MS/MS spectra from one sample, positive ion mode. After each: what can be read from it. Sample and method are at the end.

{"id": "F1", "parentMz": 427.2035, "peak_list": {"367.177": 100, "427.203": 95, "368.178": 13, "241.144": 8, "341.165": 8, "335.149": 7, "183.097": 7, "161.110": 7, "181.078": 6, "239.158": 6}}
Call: Best ion formula, uncertain: C24H28FN2O4+. Eluted at 0.8 min.
Peaks: 181.078 C9H10FN2O+; 241.144 C13H21O4+; 367.177 C22H25NO4+•; 427.203 precursor
Ranked candidates for C24H27FN2O4 [M+H]+: COCON1C(=O)C(=Cc2ccccc2F)N(Cc2ccccc2)C(CC(C)C)C1=O (0.09); COCON1C(=O)C(=Cc2ccc(F)cc2)N(Cc2ccccc2)C(CC(C)C)C1=O (0.06); COCON1C(=O)C(=Cc2cccc(F)c2)N(Cc2ccccc2)C(CC(C)C)C1=O (0.05); other (0.80)

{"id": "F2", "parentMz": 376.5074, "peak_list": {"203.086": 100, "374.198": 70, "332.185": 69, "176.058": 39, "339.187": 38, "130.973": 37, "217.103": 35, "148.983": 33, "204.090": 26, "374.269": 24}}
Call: No formula scored well. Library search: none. Eluted at 2.3 min.

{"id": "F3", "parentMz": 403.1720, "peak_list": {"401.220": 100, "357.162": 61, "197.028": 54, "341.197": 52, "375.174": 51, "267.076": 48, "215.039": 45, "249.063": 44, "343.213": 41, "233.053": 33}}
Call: No formula scored well. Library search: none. Eluted at 4.3 min.

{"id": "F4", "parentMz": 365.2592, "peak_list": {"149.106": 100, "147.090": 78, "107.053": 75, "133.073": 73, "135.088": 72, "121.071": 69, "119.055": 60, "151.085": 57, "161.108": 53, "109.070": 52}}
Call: Small ions: 161.108 C10H13N2+. No formula scored well. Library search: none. Eluted at 5.0 min.

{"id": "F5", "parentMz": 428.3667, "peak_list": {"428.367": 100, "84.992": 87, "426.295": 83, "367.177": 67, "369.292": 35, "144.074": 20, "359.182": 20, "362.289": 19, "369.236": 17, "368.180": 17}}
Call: Neutral losses: C3H9N to 369.292. No formula scored well. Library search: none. Eluted at 6.8 min.

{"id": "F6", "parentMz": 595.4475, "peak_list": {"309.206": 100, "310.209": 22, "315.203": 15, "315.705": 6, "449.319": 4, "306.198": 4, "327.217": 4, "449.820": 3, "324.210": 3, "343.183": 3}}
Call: Formula candidates: C30H64N2O7P+ (score 0.10, explains 74%). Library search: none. Eluted at 7.3 min.

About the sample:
Species: Sarcophyton glaucum
Acquired on: maXis
Preparation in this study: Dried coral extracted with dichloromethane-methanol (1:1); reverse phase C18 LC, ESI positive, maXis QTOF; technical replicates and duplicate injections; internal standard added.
Method: C18 reverse phase, ESI positive, maXis
Extract: dichloromethane-methanol (1:1)
Setting: Peleliu
Material: soft coral crude extract
Strain: S. glaucum clade F
Latitude and longitude as deposited: 6.98 N, 134.22 E
Study: Sarcophyton coral samples from Palau
